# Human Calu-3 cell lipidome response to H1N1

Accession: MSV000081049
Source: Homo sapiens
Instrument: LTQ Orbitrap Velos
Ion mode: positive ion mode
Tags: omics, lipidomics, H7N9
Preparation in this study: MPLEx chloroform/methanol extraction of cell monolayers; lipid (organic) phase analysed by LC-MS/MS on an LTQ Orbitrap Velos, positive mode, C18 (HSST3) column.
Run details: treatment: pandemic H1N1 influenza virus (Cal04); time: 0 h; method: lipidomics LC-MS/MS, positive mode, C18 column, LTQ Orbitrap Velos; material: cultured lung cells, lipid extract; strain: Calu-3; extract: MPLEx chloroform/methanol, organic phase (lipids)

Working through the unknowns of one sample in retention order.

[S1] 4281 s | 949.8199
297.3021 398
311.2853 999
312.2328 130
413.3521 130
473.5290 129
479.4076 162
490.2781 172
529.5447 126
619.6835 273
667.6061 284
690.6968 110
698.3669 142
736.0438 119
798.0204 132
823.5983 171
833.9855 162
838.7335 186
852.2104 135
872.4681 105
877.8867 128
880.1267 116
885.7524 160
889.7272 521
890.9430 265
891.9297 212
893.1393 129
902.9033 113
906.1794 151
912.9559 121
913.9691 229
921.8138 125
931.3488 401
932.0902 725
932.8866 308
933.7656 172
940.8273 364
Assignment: Ion formula probably C62H109O6+. This scan alone may not settle the call.

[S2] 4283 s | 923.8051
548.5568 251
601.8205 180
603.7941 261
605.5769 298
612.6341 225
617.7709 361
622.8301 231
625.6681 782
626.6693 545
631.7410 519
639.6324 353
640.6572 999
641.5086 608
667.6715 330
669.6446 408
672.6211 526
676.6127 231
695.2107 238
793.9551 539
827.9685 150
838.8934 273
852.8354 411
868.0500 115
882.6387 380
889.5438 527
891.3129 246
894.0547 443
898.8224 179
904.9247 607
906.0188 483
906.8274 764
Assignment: Ion formula probably C60H107O6+. This scan alone may not settle the call.

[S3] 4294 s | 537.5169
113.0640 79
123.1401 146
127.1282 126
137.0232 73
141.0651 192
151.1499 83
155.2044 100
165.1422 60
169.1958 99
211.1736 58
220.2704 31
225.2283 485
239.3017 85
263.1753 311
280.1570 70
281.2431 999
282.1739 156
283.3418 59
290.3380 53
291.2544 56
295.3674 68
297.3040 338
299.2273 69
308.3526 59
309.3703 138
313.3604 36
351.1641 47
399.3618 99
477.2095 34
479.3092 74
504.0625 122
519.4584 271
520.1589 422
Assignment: Fragments with one fitting formula: 169.1958 C12H25+, 141.0651 C6H9N2O2+. No formula scored well. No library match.

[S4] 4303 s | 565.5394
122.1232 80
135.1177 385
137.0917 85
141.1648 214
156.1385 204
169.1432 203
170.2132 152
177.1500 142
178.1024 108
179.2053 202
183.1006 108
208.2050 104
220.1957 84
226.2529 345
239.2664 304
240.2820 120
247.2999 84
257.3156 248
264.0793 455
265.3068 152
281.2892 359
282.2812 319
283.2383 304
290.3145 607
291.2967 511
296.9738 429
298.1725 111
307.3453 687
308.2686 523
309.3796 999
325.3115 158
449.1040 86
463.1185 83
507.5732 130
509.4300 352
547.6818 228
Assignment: Fragments with one fitting formula: 156.1385 C9H18NO+, 135.1177 C10H15+. No formula scored well. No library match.

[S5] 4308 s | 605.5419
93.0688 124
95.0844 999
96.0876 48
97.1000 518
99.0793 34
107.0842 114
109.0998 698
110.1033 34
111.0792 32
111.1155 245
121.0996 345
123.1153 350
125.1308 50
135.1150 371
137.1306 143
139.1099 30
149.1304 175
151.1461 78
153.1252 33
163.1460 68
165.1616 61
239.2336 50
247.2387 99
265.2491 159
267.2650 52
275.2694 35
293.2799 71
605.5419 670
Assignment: Ion formula probably C39H71O4+. What was isolated is the M+2 isotope of that ion.

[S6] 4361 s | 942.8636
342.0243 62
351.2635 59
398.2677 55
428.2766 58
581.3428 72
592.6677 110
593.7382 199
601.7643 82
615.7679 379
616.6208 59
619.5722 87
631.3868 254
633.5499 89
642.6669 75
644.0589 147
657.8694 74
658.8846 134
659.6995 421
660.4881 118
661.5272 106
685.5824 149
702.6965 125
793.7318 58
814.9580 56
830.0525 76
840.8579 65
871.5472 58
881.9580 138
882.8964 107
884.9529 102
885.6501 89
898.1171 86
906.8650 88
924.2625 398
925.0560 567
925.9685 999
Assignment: Ion formula probably C57H114NO8+. What was isolated is the M+2 isotope of that ion.

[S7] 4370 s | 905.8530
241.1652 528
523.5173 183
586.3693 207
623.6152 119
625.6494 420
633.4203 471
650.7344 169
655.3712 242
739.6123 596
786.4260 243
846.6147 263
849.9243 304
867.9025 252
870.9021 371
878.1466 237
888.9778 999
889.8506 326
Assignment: The ion is C58H113O6+. This scan alone may not settle the call.

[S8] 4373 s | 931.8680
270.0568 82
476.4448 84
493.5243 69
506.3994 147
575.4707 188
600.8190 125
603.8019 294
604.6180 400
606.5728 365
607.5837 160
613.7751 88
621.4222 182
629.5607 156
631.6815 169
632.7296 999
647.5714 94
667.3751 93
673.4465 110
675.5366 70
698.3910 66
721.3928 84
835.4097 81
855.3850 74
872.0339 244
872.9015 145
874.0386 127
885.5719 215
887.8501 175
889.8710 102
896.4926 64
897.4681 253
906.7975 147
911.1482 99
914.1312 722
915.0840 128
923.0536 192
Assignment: Ion formula probably C60H115O6+. Another ion of the same compound would help confirm this.

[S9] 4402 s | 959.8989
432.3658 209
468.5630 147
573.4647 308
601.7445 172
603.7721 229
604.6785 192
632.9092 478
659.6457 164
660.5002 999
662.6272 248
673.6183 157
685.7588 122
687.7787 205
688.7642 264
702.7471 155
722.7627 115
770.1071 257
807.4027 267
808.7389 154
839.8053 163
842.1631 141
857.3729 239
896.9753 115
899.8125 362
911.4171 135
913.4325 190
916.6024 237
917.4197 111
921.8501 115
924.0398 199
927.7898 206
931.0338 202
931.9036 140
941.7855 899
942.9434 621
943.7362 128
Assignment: Ion formula probably C62H119O6+. Another ion of the same compound would help confirm this.

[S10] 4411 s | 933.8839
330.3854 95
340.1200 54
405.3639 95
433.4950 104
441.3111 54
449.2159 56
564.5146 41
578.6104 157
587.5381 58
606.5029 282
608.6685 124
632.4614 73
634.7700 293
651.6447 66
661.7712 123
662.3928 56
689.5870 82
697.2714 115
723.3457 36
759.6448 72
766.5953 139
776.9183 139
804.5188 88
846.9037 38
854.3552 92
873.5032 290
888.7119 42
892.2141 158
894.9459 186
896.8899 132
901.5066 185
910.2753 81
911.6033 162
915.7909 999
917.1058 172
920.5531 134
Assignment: Ion formula probably C60H117O6+. This scan alone may not settle the call.

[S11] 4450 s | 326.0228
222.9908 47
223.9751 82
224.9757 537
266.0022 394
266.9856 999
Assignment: Reads as inorganic or metal-containing ion. (p = 0.80)

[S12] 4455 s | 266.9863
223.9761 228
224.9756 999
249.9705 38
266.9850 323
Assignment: Reads as inorganic or metal-containing ion. (p = 0.80)

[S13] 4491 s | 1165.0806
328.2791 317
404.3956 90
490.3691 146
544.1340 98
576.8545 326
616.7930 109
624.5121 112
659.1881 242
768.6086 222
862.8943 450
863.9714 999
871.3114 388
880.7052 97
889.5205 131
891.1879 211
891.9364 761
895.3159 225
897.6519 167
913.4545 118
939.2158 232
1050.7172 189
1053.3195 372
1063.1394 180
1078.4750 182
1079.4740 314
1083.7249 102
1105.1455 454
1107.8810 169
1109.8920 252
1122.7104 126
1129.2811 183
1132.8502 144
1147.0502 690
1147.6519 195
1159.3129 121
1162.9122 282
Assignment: Ion formula probably C76H142NO6+.

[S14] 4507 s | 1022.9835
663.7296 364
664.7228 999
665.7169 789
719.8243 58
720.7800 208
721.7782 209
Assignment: Ion formula probably C65H130NO6+. What was isolated is the M+2 isotope of that ion.

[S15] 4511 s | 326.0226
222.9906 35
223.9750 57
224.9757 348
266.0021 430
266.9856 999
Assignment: Reads as inorganic or metal-containing ion. (p = 0.80)

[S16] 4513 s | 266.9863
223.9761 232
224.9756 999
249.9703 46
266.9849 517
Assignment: Reads as inorganic or metal-containing ion. (p = 0.80)
